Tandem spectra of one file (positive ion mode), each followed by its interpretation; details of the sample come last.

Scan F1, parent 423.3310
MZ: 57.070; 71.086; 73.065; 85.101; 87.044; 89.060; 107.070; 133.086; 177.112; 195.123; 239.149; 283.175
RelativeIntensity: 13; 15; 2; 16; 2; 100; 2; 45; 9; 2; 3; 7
[M+H]+ of C22H46O7; a weak lead is CCCCCCCCCCOCCOCCOCCOCCOCCOCCO or something close to it. Likely class: Organooxygen compounds. Elutes at 6.2 min.
Candidates for C22H46O7 [M+H]+, with the chance of each: CCCCCCCCCCOCCOCCOCCOCCOCCOCCO 0.60; other 0.40
Peak formulas, by exact mass: 283.175: C12H27O7+; 177.112: C8H17O4+; 89.060: C4H9O2+; 85.101: C6H13+; 71.086: C5H11+; 57.070: C4H9+

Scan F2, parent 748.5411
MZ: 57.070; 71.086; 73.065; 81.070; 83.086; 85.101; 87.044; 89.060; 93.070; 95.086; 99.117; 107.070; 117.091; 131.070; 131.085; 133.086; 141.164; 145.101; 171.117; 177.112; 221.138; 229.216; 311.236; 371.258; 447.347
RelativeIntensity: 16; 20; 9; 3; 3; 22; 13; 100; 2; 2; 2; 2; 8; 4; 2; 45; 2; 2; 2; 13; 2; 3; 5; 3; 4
[M+NH4]+ of C36H74O14; a weak lead is CCCCCCCCCCOCCOCCOCCOCCOCCOCCOCCOCCOCCOCCOCCOCCOCCO or something close to it. Likely class: Organooxygen compounds. Elutes at 6.2 min.
Candidates for C36H74O14 [M+NH4]+, with the chance of each: CCCCCCCCCCOCCOCCOCCOCCOCCOCCOCCOCCOCCOCCOCCOCCOCCO 0.59; other 0.41
Peak formulas, by exact mass: 311.236: C22H31O+; 177.112: C8H17O4+; 117.091: C6H13O2+; 89.060: C4H9O2+; 87.044: C4H7O2+; 85.101: C6H13+; 73.065: C4H9O+; 71.086: C5H11+; 57.070: C4H9+

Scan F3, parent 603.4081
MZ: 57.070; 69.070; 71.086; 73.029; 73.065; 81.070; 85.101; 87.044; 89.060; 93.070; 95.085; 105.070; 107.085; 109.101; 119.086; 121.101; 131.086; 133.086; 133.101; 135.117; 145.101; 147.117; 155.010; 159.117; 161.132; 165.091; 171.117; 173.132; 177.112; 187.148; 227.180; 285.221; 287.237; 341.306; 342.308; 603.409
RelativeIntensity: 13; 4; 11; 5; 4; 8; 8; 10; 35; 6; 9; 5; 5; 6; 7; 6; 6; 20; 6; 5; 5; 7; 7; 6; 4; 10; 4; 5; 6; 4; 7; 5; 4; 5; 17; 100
By mass alone: 173.132 C13H17+, 171.117 C13H15+, 161.132 C12H17+, 159.117 C12H15+, 147.117 C11H15+, 145.101 C11H13+, 135.117 C10H15+, 131.086 C10H11+, 121.101 C9H13+, 119.086 C9H11+, 109.101 C8H13+, 107.085 C8H11+, 105.070 C8H9+, 95.085 C7H11+, 93.070 C7H9+, 89.060 C4H9O2+, 87.044 C4H7O2+, 85.101 C6H13+, 81.070 C6H9+, 73.065 C4H9O+, 73.029 C3H5O2+, 71.086 C5H11+, 69.070 C5H9+, 57.070 C4H9+. Commonly read as 89.060 (polyethylene glycol unit), though other structures fit. No confident formula. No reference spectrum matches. Elutes at 6.2 min.

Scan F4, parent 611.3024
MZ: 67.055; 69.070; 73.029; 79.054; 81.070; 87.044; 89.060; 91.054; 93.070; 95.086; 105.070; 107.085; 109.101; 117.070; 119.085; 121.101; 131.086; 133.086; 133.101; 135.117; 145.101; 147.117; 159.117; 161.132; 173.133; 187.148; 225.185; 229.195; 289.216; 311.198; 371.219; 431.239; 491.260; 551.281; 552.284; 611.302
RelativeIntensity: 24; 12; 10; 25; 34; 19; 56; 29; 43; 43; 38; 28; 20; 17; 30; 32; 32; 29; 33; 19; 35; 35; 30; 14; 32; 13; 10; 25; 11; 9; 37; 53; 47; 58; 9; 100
Mass differences fit C2H4O2 to 551.281, C6H12O6 to 431.239. By mass alone: 173.133 C13H17+, 161.132 C12H17+, 159.117 C12H15+, 147.117 C11H15+, 145.101 C11H13+, 135.117 C10H15+, 131.086 C10H11+, 121.101 C9H13+, 119.085 C9H11+, 117.070 C9H9+, 109.101 C8H13+, 107.085 C8H11+, 105.070 C8H9+, 95.086 C7H11+, 93.070 C7H9+, 91.054 C7H7+, 89.060 C4H9O2+, 87.044 C4H7O2+, 81.070 C6H9+, 79.054 C6H7+, 73.029 C3H5O2+, 69.070 C5H9+, 67.055 C5H7+. Commonly read as 91.054 (benzyl or tropylium), 89.060 (polyethylene glycol unit), though other structures fit. Formula candidates: C29H48NaO12+ 0.21. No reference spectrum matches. Elutes at 6.2 min.

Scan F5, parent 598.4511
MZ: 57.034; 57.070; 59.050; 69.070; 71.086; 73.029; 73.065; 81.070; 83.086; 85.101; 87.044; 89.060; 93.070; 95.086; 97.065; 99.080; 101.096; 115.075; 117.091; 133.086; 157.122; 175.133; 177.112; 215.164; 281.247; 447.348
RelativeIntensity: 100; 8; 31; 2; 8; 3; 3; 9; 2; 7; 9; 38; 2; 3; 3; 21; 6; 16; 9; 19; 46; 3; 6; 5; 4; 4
C30H64NO10+; most likely C30H60O10 as [M+NH4]+. No structure assigned. Elutes at 6.2 min.
Candidates for C30H60O10 [M+NH4]+, with the chance of each: C=CCOCC(C)OCC(C)OCC(C)OCC(C)OCC(C)OCC(C)OCC(C)OCC(C)OCC(C)O (in silico) 0.07; C=CCOC(C)COC(C)COC(C)COC(C)COC(C)COC(C)COC(C)COC(C)COC(C)CO (in silico) 0.04; other 0.89
Peak formulas, by exact mass: 215.164: C12H23O3+; 177.112: C8H17O4+; 157.122: C9H17O2+; 117.091: C6H13O2+; 115.075: C6H11O2+; 101.096: C6H13O+; 99.080: C6H11O+; 89.060: C4H9O2+; 87.044: C4H7O2+; 85.101: C6H13+; 81.070: C6H9+; 71.086: C5H11+; 59.050: C3H7O+; 57.070: C4H9+; 57.034: C3H5O+

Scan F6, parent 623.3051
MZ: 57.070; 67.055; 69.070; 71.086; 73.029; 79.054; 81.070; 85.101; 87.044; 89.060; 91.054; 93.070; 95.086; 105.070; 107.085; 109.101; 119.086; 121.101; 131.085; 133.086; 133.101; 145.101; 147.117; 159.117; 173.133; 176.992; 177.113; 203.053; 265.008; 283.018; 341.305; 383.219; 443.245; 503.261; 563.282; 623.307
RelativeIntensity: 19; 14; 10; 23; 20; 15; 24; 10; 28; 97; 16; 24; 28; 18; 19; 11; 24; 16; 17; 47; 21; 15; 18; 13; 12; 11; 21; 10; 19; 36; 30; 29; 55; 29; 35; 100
By mass alone: 173.133 C13H17+, 159.117 C12H15+, 147.117 C11H15+, 145.101 C11H13+, 131.085 C10H11+, 121.101 C9H13+, 119.086 C9H11+, 109.101 C8H13+, 107.085 C8H11+, 105.070 C8H9+, 95.086 C7H11+, 93.070 C7H9+, 91.054 C7H7+, 89.060 C4H9O2+, 87.044 C4H7O2+, 85.101 C6H13+, 81.070 C6H9+, 79.054 C6H7+, 73.029 C3H5O2+, 71.086 C5H11+, 69.070 C5H9+, 67.055 C5H7+, 57.070 C4H9+. Commonly read as 91.054 (benzyl or tropylium), 89.060 (polyethylene glycol unit), though other structures fit. No confident formula. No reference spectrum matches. Elutes at 6.2 min.

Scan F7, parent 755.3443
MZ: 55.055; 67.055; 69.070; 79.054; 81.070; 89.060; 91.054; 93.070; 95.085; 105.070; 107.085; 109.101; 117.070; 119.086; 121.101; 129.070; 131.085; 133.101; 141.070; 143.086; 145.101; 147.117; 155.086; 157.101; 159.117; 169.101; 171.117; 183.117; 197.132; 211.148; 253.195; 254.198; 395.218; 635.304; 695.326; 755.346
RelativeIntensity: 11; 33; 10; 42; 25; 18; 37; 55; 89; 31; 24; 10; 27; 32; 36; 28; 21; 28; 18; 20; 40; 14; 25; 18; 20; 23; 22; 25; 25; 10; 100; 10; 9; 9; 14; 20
Ion formula probably C35H56NaO16+. This spectrum alone may not be enough to confirm it. Elutes at 6.2 min.
Peak formulas, by exact mass: 755.346: precursor; 695.326: C33H52NaO14+; 395.218: C23H32NaO4+; 253.195: C19H25+; 211.148: C16H19+; 197.132: C15H17+; 183.117: C14H15+; 171.117: C13H15+; 169.101: C13H13+; 159.117: C12H15+; 157.101: C12H13+; 155.086: C12H11+; 147.117: C11H15+; 145.101: C11H13+; 143.086: C11H11+; 141.070: C11H9+; 131.085: C10H11+; 129.070: C10H9+; 121.101: C9H13+; 119.086: C9H11+; 117.070: C9H9+; 109.101: C8H13+; 107.085: C8H11+; 105.070: C8H9+; 95.085: C7H11+; 93.070: C7H9+; 91.054: C7H7+; 89.060: C4H9O2+; 81.070: C6H9+; 79.054: C6H7+; 69.070: C5H9+; 67.055: C5H7+; 55.055: C4H7+

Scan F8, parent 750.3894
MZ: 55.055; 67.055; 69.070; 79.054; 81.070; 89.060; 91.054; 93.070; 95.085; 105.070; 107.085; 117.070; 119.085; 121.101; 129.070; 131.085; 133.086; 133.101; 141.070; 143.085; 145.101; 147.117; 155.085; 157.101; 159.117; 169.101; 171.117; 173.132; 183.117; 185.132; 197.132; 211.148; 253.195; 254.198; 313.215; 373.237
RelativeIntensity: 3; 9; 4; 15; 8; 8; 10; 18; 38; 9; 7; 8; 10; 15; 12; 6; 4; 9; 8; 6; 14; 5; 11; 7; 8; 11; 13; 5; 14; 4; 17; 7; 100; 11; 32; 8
Formula candidates: C35H60NO16+ 0.73. Top candidate: [M+NH4]+ of C35H56O16. Assuming C35H60NO16+: assigned ions: 373.237 C23H33O4+, 313.215 C21H29O2+, 253.195 C19H25+, 211.148 C16H19+, 197.132 C15H17+, 185.132 C14H17+, 183.117 C14H15+, 173.132 C13H17+, 171.117 C13H15+, 169.101 C13H13+, 159.117 C12H15+, 157.101 C12H13+, 155.085 C12H11+, 147.117 C11H15+, 145.101 C11H13+, 143.085 C11H11+, 141.070 C11H9+, 131.085 C10H11+, 129.070 C10H9+, 121.101 C9H13+, 119.085 C9H11+, 117.070 C9H9+, 107.085 C8H11+, 105.070 C8H9+, 95.085 C7H11+, 93.070 C7H9+, 91.054 C7H7+, 89.060 C4H9O2+, 81.070 C6H9+, 79.054 C6H7+, 69.070 C5H9+, 67.055 C5H7+. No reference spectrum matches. Elutes at 6.2 min.

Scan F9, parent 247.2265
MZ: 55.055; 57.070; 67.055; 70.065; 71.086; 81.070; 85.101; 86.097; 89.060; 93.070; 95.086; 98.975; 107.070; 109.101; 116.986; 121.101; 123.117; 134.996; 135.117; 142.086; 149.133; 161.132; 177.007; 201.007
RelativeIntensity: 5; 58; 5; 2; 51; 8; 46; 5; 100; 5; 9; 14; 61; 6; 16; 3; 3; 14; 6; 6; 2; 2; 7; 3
[M+H]+ of C14H30O3; a weak lead is 2-(2-decoxyethoxy)ethanol, CCCCCCCCCCOCCOCCO or something close to it. Likely class: Organooxygen compounds. Elutes at 6.2 min.
Candidates for C14H30O3 [M+H]+, with the chance of each: 2-(2-decoxyethoxy)ethanol, CCCCCCCCCCOCCOCCO 0.66; other 0.34
Peak formulas, by exact mass: 135.117: C10H15+; 109.101: C8H13+; 107.070: C4H11O3+; 95.086: C7H11+; 93.070: C7H9+; 85.101: C6H13+; 81.070: C6H9+; 71.086: C5H11+; 67.055: C5H7+; 57.070: C4H9+; 55.055: C4H7+

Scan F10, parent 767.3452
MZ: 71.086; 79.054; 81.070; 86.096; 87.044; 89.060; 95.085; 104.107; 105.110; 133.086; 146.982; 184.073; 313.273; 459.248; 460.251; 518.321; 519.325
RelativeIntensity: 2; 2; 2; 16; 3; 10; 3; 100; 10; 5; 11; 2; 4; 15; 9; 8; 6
By mass alone: 104.107 C5H14NO+, 89.060 C4H9O2+, 86.096 C5H12N+. Commonly read as 104.107 (choline), though other structures fit. No confident formula. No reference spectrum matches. Elutes at 6.2 min.

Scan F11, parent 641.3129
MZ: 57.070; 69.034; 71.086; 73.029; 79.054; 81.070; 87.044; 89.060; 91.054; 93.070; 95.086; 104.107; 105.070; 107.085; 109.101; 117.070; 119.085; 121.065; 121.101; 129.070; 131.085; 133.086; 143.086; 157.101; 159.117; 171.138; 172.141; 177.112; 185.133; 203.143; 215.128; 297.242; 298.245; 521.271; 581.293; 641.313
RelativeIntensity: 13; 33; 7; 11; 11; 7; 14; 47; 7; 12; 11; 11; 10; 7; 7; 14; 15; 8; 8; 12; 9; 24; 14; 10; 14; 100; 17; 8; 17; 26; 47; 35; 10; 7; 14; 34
Mass differences fit C2H4O2 to 581.293. By mass alone: 171.138 C10H19O2+, 159.117 C12H15+, 157.101 C12H13+, 143.086 C11H11+, 131.085 C10H11+, 129.070 C10H9+, 121.101 C9H13+, 121.065 C8H9O+, 119.085 C9H11+, 117.070 C9H9+, 109.101 C8H13+, 107.085 C8H11+, 105.070 C8H9+, 104.107 C5H14NO+, 95.086 C7H11+, 93.070 C7H9+, 91.054 C7H7+, 89.060 C4H9O2+, 87.044 C4H7O2+, 81.070 C6H9+, 79.054 C6H7+, 73.029 C3H5O2+, 71.086 C5H11+, 69.034 C4H5O+, 57.070 C4H9+. Commonly read as 89.060 (polyethylene glycol unit), though other structures fit. Formula candidates: C27H49N2O15+ 0.14. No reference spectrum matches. Elutes at 6.2 min.

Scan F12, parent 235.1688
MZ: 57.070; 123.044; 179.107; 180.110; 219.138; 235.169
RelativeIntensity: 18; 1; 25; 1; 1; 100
Likely 3,5-Ditert-butyl-4-hydroxybenzaldehyde, CC(C)(C)c1cc(C=O)cc(C(C)(C)C)c1O (C15H22O2, [M+H]+). Elutes at 6.2 min.
Candidates for C15H22O2 [M+H]+, with the chance of each: 3,5-Ditert-butyl-4-hydroxybenzaldehyde, CC(C)(C)c1cc(C=O)cc(C(C)(C)C)c1O 0.88; 3,5-Di-tert-butylsalicylaldehyde, CC(C)(C)c1cc(C=O)c(O)c(C(C)(C)C)c1 0.06; other 0.06
Peak formulas, by exact mass: 235.169: precursor; 179.107: C11H15O2+; 123.044: C7H7O2+; 57.070: C4H9+

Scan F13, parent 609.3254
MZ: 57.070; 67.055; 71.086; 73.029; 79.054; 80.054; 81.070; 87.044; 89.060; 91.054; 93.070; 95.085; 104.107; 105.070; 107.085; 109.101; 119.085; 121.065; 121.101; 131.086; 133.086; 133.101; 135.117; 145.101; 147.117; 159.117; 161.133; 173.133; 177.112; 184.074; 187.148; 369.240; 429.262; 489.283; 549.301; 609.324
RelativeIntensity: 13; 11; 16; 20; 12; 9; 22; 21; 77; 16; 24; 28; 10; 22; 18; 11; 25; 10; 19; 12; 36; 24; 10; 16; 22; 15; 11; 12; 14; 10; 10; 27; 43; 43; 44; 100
Mass differences fit C6H12O6 to 429.262. By mass alone: 173.133 C13H17+, 161.133 C12H17+, 159.117 C12H15+, 147.117 C11H15+, 145.101 C11H13+, 135.117 C10H15+, 131.086 C10H11+, 121.101 C9H13+, 121.065 C8H9O+, 119.085 C9H11+, 109.101 C8H13+, 107.085 C8H11+, 105.070 C8H9+, 104.107 C5H14NO+, 95.085 C7H11+, 93.070 C7H9+, 91.054 C7H7+, 89.060 C4H9O2+, 87.044 C4H7O2+, 81.070 C6H9+, 79.054 C6H7+, 73.029 C3H5O2+, 71.086 C5H11+, 67.055 C5H7+, 57.070 C4H9+. Commonly read as 91.054 (benzyl or tropylium), 89.060 (polyethylene glycol unit), though other structures fit. No confident formula. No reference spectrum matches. Elutes at 6.2 min.

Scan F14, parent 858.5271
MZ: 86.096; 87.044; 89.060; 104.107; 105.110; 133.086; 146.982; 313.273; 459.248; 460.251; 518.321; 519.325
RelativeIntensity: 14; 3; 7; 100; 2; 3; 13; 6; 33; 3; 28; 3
By mass alone: 104.107 C5H14NO+, 89.060 C4H9O2+, 86.096 C5H12N+. Commonly read as 104.107 (choline), though other structures fit. No confident formula. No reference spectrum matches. Elutes at 6.3 min.

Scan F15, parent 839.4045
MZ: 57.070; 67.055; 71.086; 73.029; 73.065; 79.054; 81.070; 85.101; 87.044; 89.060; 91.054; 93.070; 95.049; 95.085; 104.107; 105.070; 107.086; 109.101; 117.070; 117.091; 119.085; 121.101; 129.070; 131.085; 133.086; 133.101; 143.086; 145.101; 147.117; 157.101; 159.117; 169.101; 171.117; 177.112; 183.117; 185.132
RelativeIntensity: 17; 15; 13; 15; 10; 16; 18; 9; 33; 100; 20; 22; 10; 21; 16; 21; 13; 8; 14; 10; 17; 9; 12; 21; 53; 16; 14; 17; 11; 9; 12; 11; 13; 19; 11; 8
By mass alone: 171.117 C13H15+, 169.101 C13H13+, 159.117 C12H15+, 157.101 C12H13+, 147.117 C11H15+, 145.101 C11H13+, 143.086 C11H11+, 131.085 C10H11+, 129.070 C10H9+, 121.101 C9H13+, 119.085 C9H11+, 117.091 C6H13O2+, 117.070 C9H9+, 109.101 C8H13+, 107.086 C8H11+, 105.070 C8H9+, 104.107 C5H14NO+, 95.085 C7H11+, 95.049 C6H7O+, 93.070 C7H9+, 91.054 C7H7+, 89.060 C4H9O2+, 87.044 C4H7O2+, 85.101 C6H13+, 81.070 C6H9+, 79.054 C6H7+, 73.065 C4H9O+, 73.029 C3H5O2+, 71.086 C5H11+, 67.055 C5H7+, 57.070 C4H9+. Commonly read as 104.107 (choline), 91.054 (benzyl or tropylium), 89.060 (polyethylene glycol unit), though other structures fit. No confident formula. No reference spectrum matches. Elutes at 6.3 min.

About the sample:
Species: Homo sapiens
Acquired on: Q Exactive
Study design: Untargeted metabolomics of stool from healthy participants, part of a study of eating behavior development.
Method: C18 RP-UHPLC, Q Exactive, positive mode
Extract: ethanol-water (9:1)
Material: stool
Clinical group: healthy
Project: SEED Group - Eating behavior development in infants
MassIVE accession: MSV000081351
